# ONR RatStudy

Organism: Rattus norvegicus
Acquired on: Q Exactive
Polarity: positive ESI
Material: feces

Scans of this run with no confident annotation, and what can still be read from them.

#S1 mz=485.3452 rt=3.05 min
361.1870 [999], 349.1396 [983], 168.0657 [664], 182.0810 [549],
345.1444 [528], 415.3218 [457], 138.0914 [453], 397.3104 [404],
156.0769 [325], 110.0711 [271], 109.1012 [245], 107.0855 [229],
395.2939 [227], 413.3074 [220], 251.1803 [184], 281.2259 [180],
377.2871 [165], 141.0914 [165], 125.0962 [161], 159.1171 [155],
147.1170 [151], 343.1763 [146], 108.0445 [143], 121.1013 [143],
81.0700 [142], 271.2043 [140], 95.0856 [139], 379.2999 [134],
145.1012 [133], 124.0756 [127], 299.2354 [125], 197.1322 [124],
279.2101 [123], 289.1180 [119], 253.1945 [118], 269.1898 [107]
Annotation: Small ions: 159.1171 C12H15+, 147.1170 C11H15+, 145.1012 C11H13+, 121.1013 C9H13+, 109.1012 C8H13+, 107.0855 C8H11+, 95.0856 C7H11+, 81.0700 C6H9+.

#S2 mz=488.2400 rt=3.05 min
180.1020 [999] "C10H14NO2+", 345.1444 [861] "C18H21N2O5+", 303.1699 [270] "C17H23N2O3+", 346.1487 [247],
86.0967 [201] "C5H12N+", 70.0654 [200] "C4H8N+", 350.1426 [189], 182.0808 [166] "C9H12NO3+",
362.1909 [151] "C15H28N3O7+", 398.3134 [142], 416.3251 [135], 107.0855 [134] "C8H11+",
95.0855 [118] "C7H11+", 181.1057 [108], 121.1010 [104] "C9H13+", 124.0759 [101] "C7H10NO+",
138.0916 [96] "C8H12NO+", 164.0710 [92] "C9H10NO2+", 304.1729 [88], 109.1013 [56] "C8H13+",
168.0660 [54] "C8H10NO3+", 145.1011 [52] "C11H13+", 447.2703 [52], 196.1082 [52] "C9H14N3O2+",
159.1168 [51] "C12H15+", 166.0864 [51] "C9H12NO2+", 361.1837 [50], 93.0700 [47] "C7H9+",
119.0858 [46] "C9H11+", 157.1015 [46] "C12H13+", 123.0804 [45] "C8H11O+", 263.1403 [43] "C14H19N2O3+",
69.0704 [43] "C5H9+", 126.0912 [42] "C7H12NO+", 81.0701 [39], 133.1015 [38]
Annotation: Tentative composition C25H34N3O7+. A better scan would help confirm this.

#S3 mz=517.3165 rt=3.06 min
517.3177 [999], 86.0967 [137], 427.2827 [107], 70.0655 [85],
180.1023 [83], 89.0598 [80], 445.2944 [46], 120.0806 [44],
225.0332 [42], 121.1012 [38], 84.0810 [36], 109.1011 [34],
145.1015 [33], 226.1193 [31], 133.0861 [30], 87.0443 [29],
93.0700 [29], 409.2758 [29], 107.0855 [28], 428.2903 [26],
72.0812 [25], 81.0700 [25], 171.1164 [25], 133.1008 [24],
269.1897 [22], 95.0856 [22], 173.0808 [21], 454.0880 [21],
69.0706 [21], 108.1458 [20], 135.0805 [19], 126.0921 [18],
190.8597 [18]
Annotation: Small ions: 145.1015 C11H13+, 133.1008 C10H13+, 126.0921 C7H12NO+, 121.1012 C9H13+, 120.0806 C8H10N+, 109.1011 C8H13+, 107.0855 C8H11+, 95.0856 C7H11+, 93.0700 C7H9+, 89.0598 C4H9O2+, 87.0443 C4H7O2+, 86.0967 C5H12N+, 84.0810 C5H10N+, 81.0700 C6H9+, 72.0812 C4H10N+, 70.0655 C4H8N+, 69.0706 C5H9+. Commonly read as 120.0806 (phenylalanine immonium), 89.0598 (polyethylene glycol unit), 86.0967 (leucine or isoleucine immonium), though other structures fit.
